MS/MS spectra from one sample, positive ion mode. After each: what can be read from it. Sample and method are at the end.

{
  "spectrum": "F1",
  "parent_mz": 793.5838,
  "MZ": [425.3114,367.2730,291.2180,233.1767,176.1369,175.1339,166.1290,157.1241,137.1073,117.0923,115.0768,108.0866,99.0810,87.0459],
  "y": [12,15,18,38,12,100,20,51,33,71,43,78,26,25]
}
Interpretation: By mass alone: 157.1241 C9H17O2+, 87.0459 C4H7O2+. RT = 9.8 min

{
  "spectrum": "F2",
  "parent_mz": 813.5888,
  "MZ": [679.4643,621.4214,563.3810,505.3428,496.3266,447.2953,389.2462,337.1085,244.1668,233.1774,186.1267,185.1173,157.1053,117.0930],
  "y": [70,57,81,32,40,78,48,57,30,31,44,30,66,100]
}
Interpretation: By mass alone: 117.0930 C6H13O2+. RT = 9.9 min

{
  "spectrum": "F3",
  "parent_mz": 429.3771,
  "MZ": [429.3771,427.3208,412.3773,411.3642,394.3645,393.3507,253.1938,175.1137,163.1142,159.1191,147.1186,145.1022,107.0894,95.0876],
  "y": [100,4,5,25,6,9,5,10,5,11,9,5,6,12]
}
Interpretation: Composition C29H49O2+; not identified further. This scan alone may not settle the call. Estimated probability 0.94. RT = 9.4 min.
Annotated peaks: 145.1022: C11H13+ | 147.1186: C11H15+ | 175.1137: C12H15O+ | 393.3507: C29H45+ loss of 2 H2O | 411.3642: C29H47O+ loss of H2O | 429.3771: C29H49O2+ precursor

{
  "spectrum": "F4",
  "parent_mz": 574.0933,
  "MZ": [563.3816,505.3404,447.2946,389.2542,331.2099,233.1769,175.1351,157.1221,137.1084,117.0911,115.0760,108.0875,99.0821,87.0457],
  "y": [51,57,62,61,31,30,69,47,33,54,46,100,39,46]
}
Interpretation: By mass alone: 137.1084 C8H13N2+, 87.0457 C4H7O2+. RT = 10.2 min

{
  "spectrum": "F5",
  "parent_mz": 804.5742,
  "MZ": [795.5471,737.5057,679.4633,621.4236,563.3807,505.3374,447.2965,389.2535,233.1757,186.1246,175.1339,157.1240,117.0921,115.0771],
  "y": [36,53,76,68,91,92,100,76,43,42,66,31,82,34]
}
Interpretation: By mass alone: 115.0771 C6H11O2+. RT = 9.8 min

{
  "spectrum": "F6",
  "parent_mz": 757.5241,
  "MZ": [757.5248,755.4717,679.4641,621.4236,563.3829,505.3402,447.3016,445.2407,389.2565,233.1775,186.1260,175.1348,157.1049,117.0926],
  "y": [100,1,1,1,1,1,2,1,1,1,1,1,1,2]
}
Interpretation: Tentative composition C42H75N2NaO6P+. This ion alone may not settle the call. Estimated probability 0.81. RT = 9.3 min.
Annotated peaks: 117.0926: C6H13O2+ | 445.2407: C19H39N2NaO6P+ | 757.5248: C42H75N2NaO6P+ precursor

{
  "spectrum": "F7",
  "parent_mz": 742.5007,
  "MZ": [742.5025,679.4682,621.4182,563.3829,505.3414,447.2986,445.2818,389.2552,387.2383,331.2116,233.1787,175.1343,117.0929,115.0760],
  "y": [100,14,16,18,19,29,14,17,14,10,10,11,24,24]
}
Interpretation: By mass alone: 117.0929 C6H13O2+. Ranked ion formulas (unconfirmed): C40H73NO9P+ 0.28. RT = 9.5 min

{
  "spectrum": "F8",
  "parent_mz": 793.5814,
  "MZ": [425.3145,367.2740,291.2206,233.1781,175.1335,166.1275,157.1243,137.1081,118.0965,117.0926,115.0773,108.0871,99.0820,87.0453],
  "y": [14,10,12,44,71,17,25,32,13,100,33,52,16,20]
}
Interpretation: Tentative composition C44H83NaO8P+. This ion alone may not settle the call. Estimated probability 0.67. RT = 9.7 min.
Annotated peaks: 87.0453: C4H7O2+ | 99.0820: C6H11O+ | 115.0773: C6H11O2+ | 117.0926: C6H13O2+ | 157.1243: C9H17O2+ | 175.1335: C9H19O3+

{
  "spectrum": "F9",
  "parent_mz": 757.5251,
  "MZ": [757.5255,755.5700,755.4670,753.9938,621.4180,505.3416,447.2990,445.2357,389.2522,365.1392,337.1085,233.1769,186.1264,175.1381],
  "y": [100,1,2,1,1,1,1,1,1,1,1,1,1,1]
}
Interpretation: Tentative composition C42H75N2NaO6P+. This ion alone may not settle the call. Estimated probability 0.83. RT = 9.3 min

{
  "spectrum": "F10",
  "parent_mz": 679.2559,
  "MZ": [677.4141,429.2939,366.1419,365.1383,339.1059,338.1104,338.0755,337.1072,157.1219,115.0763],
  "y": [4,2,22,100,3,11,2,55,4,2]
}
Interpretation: Ranked ion formulas (unconfirmed): C40H39O10+ 0.20. RT = 9.7 min

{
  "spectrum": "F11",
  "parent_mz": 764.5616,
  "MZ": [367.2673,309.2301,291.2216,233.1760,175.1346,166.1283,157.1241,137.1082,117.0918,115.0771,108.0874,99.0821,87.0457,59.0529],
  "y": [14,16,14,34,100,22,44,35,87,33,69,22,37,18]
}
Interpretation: Tentatively the lipid PC O-36:6 (C44H78NO7P, [M+H]+). This scan alone may not settle the call. Estimated probability 0.64. RT = 9.5 min.
Annotated peaks: 87.0457: C4H7O2+ | 99.0821: C6H11O+ | 115.0771: C6H11O2+ | 117.0918: C6H13O2+ | 157.1241: C9H17O2+ | 175.1346: C9H19O3+ | 233.1760: C12H25O4+

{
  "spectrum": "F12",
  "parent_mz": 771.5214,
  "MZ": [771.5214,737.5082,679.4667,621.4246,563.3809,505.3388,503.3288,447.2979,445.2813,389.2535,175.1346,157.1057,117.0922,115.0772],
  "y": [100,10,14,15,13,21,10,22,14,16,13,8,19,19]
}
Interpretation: By mass alone: 115.0772 C6H11O2+. RT = 9.7 min

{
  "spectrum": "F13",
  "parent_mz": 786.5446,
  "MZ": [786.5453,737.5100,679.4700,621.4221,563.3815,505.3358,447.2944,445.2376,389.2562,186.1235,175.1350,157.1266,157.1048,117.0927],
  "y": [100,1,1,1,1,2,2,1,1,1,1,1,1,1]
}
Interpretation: Tentative composition C44H78NNaO7P+. This ion alone may not settle the call. Estimated probability 0.65. RT = 9.5 min.
Annotated peaks: 117.0927: C6H13O2+ | 175.1350: C9H19O3+ | 186.1235: C11H17NNa+ | 786.5453: C44H78NNaO7P+ precursor

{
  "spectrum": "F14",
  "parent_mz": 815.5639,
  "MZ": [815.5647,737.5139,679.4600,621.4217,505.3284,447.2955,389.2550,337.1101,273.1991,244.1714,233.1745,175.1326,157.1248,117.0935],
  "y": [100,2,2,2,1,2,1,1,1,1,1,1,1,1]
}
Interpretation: Tentative composition C46H81NaO8P+. This ion alone may not settle the call. Estimated probability 0.58. RT = 9.7 min.
Annotated peaks: 175.1326: C9H19O3+ | 233.1745: C12H25O4+ | 815.5647: C46H81NaO8P+ precursor

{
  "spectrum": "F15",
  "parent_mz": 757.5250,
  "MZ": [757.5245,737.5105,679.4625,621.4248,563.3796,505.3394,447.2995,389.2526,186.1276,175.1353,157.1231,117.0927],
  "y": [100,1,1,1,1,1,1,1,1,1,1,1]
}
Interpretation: Tentative composition C42H75N2NaO6P+. This ion alone may not settle the call. Estimated probability 0.87. RT = 9.4 min.
Annotated peaks: 117.0927: C6H13O2+ | 157.1231: C9H17O2+ | 757.5245: C42H75N2NaO6P+ precursor

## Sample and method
Organism: Homo sapiens
Acquired on: maXis
Study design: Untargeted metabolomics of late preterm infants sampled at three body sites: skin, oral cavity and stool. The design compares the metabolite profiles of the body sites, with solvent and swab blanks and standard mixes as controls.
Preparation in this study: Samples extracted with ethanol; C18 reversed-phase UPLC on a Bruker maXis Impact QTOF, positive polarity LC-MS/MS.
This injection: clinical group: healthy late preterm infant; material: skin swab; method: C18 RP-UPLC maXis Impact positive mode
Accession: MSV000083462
